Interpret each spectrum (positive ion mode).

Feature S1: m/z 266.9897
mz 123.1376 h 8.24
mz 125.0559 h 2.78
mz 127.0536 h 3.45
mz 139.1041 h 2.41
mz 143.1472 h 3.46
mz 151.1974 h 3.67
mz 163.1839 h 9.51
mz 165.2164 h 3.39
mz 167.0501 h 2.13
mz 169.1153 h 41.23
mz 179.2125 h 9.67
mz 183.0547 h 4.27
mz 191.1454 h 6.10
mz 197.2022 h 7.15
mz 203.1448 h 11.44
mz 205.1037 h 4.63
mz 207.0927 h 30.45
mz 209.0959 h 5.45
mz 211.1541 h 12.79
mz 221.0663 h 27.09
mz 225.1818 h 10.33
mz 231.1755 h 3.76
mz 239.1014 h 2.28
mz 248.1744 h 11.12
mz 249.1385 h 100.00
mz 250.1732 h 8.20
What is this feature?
Likely inorganic or metal-containing ion. A better scan would help confirm this. (p = 0.78). Observed at 4025 s.

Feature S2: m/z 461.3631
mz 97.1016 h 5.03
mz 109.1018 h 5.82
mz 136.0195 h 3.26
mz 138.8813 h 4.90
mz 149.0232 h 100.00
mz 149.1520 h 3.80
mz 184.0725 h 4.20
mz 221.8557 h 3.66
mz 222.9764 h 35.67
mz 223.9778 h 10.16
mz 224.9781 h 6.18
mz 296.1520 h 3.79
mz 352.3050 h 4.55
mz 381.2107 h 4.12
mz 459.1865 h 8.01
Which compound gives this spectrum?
Ion C29H49O4+, likely [M+H]+ of C29H48O4; structure open. Likely class: Benzene and substituted derivatives. A better scan would help confirm this. (p = 0.80). Observed at 4032 s.
Peak assignments: 149.0232 C8H5O3+ | 109.1018 C8H13+ | 97.1016 C7H13+
Chance of each structure for C29H48O4 [M+H]+: 0.12 1-O-decyl 2-O-undecyl benzene-1,2-dicarboxylate, CCCCCCCCCCCOC(=O)c1ccccc1C(=O)OCCCCCCCCCC | 0.04 2-henicosoxycarbonylbenzoic acid, CCCCCCCCCCCCCCCCCCCCCOC(=O)c1ccccc1C(=O)O | 0.03 1-O-octyl 2-O-tridecyl benzene-1,2-dicarboxylate, CCCCCCCCCCCCCOC(=O)c1ccccc1C(=O)OCCCCCCCC | 0.81 not listed

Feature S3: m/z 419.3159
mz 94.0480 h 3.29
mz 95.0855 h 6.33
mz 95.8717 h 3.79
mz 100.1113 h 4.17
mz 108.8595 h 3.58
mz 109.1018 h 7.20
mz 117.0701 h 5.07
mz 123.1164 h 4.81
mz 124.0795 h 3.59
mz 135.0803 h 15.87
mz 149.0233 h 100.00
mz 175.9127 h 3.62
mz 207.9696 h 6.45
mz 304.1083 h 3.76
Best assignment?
Ion C26H43O4+, likely [M+H]+ of C26H42O4; structure open. Likely class: Benzene and substituted derivatives. (p = 0.84). Observed at 4036 s.
Peak assignments: 149.0233 C8H5O3+ | 135.0803 C9H11O+ | 123.1164 C9H15+ | 117.0701 C9H9+ | 109.1018 C8H13+ | 95.0855 C7H11+
Chance of each structure for C26H42O4 [M+H]+: 0.30 Diisononyl phthalate, CC(C)CCCCCCOC(=O)c1ccccc1C(=O)OCCCCCCC(C)C | 0.03 Dinonyl phthalate, CCCCCCCCCOC(=O)c1ccccc1C(=O)OCCCCCCCCC | 0.03 Octyl decyl phthalate, CCCCCCCCCCOC(=O)c1ccccc1C(=O)OCCCCCCCC | 0.64 not listed

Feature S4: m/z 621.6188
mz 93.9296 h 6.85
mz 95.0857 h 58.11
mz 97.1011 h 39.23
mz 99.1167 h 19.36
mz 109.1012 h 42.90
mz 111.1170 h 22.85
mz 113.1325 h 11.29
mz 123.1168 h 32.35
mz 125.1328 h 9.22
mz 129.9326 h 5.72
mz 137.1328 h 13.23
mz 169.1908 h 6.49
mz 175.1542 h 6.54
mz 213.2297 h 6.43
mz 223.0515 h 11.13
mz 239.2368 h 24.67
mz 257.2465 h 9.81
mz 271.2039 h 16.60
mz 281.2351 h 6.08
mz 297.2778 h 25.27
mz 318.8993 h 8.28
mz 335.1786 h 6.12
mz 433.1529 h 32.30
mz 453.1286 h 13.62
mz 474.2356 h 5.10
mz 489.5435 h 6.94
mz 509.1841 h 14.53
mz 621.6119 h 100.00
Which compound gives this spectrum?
Candidate ion formulas, none certain: C41H81O3+ (63% of fragment height). Top candidate: [M+H]+ of C41H80O3. Assuming C41H81O3+: main product ions: 297.2778 C19H37O2+, 239.2368 C16H31O+, 137.1328 C10H17+, 125.1328 C9H17+, 123.1168 C9H15+, 113.1325 C8H17+, 111.1170 C8H15+, 109.1012 C8H13+, 99.1167 C7H15+, 97.1011 C7H13+, 95.0857 C7H11+. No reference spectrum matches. Observed at 4050 s.

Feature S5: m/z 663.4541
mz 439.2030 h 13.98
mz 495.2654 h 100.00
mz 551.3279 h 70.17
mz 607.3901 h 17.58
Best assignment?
Likely Tris(2,4-di-tert-butylphenyl)phosphate, CC(C)(C)c1ccc(OP(=O)(Oc2ccc(C(C)(C)C)cc2C(C)(C)C)Oc2ccc(C(C)(C)C)cc2C(C)(C)C)c(C(C)(C)C)c1 (C42H63O4P, [M+H]+). Likely class: Organic phosphoric acids and derivatives. (p = 0.80). Observed at 4066 s.
Peak assignments: 607.3901 C38H56O4P+ | 551.3279 C34H48O4P+ | 495.2654 C30H40O4P+ | 439.2030 C26H32O4P+
Chance of each structure for C42H63O4P [M+H]+: 0.80 Tris(2,4-di-tert-butylphenyl)phosphate, CC(C)(C)c1ccc(OP(=O)(Oc2ccc(C(C)(C)C)cc2C(C)(C)C)Oc2ccc(C(C)(C)C)cc2C(C)(C)C)c(C(C)(C)C)c1 | 0.04 tris(3,5-ditert-butylphenyl) phosphate, CC(C)(C)c1cc(OP(=O)(Oc2cc(C(C)(C)C)cc(C(C)(C)C)c2)Oc2cc(C(C)(C)C)cc(C(C)(C)C)c2)cc(C(C)(C)C)c1 | 0.16 not listed

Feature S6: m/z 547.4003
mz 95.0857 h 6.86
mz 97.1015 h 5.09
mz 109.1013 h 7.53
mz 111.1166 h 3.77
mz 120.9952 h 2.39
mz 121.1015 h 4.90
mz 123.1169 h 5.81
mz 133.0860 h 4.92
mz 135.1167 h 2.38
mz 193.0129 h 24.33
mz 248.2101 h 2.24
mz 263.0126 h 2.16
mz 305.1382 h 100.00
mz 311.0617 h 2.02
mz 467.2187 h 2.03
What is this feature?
Ion C33H55O6+, likely [M+H]+ of C33H54O6; structure open. Likely class: Benzene and substituted derivatives. (p = 0.95). Observed at 4075 s.
Peak assignments: 305.1382 C17H21O5+ | 193.0129 C9H5O5+ | 123.1169 C9H15+ | 121.1015 C9H13+ | 109.1013 C8H13+ | 97.1015 C7H13+ | 95.0857 C7H11+
Chance of each structure for C33H54O6 [M+H]+: 0.25 Tris(2-ethylhexyl)trimellitate, CCCCC(CC)COC(=O)c1ccc(C(=O)OCC(CC)CCCC)c(C(=O)OCC(CC)CCCC)c1 | 0.19 trioctyl benzene-1,2,4-tricarboxylate, CCCCCCCCOC(=O)c1ccc(C(=O)OCCCCCCCC)c(C(=O)OCCCCCCCC)c1 | 0.05 tris(6-methylheptyl) benzene-1,2,4-tricarboxylate, CC(C)CCCCCOC(=O)c1ccc(C(=O)OCCCCCC(C)C)c(C(=O)OCCCCCC(C)C)c1 | 0.51 not listed

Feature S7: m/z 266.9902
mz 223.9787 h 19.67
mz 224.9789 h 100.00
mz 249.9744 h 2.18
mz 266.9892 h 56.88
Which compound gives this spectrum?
Likely inorganic or metal-containing ion. (p = 0.80). Observed at 4085 s.

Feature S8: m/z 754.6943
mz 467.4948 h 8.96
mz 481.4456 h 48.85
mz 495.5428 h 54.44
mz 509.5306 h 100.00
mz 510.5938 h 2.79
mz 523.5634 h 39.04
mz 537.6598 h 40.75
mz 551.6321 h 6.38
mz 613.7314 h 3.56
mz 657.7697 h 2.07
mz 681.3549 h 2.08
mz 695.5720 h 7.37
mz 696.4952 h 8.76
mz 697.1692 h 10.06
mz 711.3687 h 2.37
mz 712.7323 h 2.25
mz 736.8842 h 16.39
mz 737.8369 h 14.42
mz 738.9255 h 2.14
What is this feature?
Composition C46H92NO6+; not identified further. A better scan would help confirm this. Observed at 4094 s.

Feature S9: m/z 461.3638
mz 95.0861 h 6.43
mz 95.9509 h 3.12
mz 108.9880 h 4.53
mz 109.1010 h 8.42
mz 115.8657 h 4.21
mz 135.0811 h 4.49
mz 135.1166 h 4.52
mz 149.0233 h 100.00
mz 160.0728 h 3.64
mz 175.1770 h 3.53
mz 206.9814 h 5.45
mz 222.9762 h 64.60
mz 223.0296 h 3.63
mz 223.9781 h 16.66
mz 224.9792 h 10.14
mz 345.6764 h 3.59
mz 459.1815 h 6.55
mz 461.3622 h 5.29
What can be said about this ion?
Tentative composition C29H49O4+. A better scan would help confirm this. (p = 0.70). Observed at 4097 s.
Peak assignments: 461.3622 C29H49O4+ (precursor) | 149.0233 C8H5O3+ | 135.1166 C10H15+ | 135.0811 C9H11O+ | 109.1010 C8H13+ | 95.0861 C7H11+
Chance of each structure for C29H48O4 [M+H]+: 0.11 1-O-decyl 2-O-undecyl benzene-1,2-dicarboxylate, CCCCCCCCCCCOC(=O)c1ccccc1C(=O)OCCCCCCCCCC | 0.89 not listed

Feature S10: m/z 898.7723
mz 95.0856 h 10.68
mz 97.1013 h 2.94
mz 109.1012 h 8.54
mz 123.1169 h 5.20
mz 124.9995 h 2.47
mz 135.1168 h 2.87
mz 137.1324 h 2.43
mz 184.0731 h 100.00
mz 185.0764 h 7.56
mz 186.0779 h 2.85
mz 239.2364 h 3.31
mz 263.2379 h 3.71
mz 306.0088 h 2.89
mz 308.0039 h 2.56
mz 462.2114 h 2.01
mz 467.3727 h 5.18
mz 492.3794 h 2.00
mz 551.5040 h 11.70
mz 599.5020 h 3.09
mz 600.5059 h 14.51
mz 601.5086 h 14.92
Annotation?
By mass alone: 123.1169 C9H15+, 109.1012 C8H13+, 95.0856 C7H11+. No confident formula. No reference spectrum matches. Observed at 4111 s.

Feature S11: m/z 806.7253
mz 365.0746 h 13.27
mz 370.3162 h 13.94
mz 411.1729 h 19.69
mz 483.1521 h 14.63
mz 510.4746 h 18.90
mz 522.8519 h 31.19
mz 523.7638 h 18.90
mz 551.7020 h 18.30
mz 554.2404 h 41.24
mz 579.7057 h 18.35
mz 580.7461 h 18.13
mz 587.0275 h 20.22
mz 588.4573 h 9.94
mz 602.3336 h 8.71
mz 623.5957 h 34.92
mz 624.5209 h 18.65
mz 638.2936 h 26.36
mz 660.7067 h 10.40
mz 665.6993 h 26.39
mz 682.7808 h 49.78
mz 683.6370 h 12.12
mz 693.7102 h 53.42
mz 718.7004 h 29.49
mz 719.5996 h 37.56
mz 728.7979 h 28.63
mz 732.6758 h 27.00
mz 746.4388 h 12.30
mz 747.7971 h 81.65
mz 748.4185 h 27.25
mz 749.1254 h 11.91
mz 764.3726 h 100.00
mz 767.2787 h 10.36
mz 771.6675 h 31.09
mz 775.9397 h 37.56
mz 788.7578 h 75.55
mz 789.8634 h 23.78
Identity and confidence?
Tentative composition C50H96NO6+. Observed at 4114 s.

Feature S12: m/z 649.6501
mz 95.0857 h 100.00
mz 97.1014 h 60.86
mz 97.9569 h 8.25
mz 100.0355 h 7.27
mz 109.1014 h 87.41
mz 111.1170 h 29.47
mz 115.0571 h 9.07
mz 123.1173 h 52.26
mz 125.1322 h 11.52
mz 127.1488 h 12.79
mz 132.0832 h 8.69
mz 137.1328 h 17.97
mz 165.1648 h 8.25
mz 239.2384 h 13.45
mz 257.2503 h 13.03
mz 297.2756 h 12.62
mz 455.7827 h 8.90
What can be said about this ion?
Candidate ion formulas, none certain: C43H85O3+ (64% of fragment height). Top candidate: [M+H]+ of C43H84O3. Assuming C43H85O3+: main product ions: 165.1648 C12H21+, 137.1328 C10H17+, 127.1488 C9H19+, 125.1322 C9H17+, 123.1173 C9H15+, 111.1170 C8H15+, 109.1014 C8H13+, 97.1014 C7H13+, 95.0857 C7H11+. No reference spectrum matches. Observed at 4125 s.

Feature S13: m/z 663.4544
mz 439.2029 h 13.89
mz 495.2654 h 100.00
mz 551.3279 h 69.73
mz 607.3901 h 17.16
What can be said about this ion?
Likely Tris(2,4-di-tert-butylphenyl)phosphate, CC(C)(C)c1ccc(OP(=O)(Oc2ccc(C(C)(C)C)cc2C(C)(C)C)Oc2ccc(C(C)(C)C)cc2C(C)(C)C)c(C(C)(C)C)c1 (C42H63O4P, [M+H]+). Likely class: Organic phosphoric acids and derivatives. (p = 0.80). Observed at 4128 s.
Peak assignments: 607.3901 C38H56O4P+ | 551.3279 C34H48O4P+ | 495.2654 C30H40O4P+ | 439.2029 C26H32O4P+
Chance of each structure for C42H63O4P [M+H]+: 0.80 Tris(2,4-di-tert-butylphenyl)phosphate, CC(C)(C)c1ccc(OP(=O)(Oc2ccc(C(C)(C)C)cc2C(C)(C)C)Oc2ccc(C(C)(C)C)cc2C(C)(C)C)c(C(C)(C)C)c1 | 0.04 tris(3,5-ditert-butylphenyl) phosphate, CC(C)(C)c1cc(OP(=O)(Oc2cc(C(C)(C)C)cc(C(C)(C)C)c2)Oc2cc(C(C)(C)C)cc(C(C)(C)C)c2)cc(C(C)(C)C)c1 | 0.16 not listed

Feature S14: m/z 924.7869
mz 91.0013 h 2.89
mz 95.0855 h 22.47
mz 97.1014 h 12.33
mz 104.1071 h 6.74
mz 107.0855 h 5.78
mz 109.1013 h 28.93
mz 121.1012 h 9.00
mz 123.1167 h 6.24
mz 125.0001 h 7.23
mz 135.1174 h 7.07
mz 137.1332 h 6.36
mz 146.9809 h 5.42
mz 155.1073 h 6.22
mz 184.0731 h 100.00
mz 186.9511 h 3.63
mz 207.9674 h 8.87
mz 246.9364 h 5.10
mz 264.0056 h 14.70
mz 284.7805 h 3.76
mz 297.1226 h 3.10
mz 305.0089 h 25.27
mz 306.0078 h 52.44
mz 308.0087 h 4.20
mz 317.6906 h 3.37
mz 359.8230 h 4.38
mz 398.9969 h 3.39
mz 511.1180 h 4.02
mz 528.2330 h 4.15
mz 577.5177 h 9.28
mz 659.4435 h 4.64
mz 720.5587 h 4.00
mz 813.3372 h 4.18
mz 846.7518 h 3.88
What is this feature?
By mass alone: 155.1073 C9H15O2+, 137.1332 C10H17+, 135.1174 C10H15+, 123.1167 C9H15+, 121.1012 C9H13+, 109.1013 C8H13+, 107.0855 C8H11+, 104.1071 C5H14NO+, 97.1014 C7H13+, 95.0855 C7H11+. No confident formula. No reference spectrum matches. Observed at 4132 s.

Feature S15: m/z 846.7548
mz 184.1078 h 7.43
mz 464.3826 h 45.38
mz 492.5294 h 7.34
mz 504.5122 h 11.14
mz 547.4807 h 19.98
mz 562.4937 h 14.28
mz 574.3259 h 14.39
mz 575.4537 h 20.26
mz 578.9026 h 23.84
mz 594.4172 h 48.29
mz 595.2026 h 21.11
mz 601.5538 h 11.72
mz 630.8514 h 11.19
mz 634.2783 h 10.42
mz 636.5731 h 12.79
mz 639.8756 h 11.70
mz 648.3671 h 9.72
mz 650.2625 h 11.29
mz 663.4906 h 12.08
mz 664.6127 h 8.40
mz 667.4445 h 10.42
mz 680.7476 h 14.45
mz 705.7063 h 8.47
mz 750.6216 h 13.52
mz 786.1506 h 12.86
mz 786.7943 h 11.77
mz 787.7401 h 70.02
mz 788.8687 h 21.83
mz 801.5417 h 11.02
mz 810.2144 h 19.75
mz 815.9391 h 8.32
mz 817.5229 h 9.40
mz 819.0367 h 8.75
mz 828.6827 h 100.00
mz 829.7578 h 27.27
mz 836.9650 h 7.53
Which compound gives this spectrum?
Tentative composition C53H100NO6+. Observed at 4142 s.

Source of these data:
Organism: Homo sapiens
Instrument: LTQ Orbitrap Velos
Preparation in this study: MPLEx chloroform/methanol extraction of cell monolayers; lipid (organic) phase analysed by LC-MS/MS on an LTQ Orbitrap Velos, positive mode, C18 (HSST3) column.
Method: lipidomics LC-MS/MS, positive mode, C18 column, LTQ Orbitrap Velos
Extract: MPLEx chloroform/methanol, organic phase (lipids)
Time: 0 h
Strain: Calu-3
Material: cultured lung cells, lipid extract
Treatment: mock infection
Study: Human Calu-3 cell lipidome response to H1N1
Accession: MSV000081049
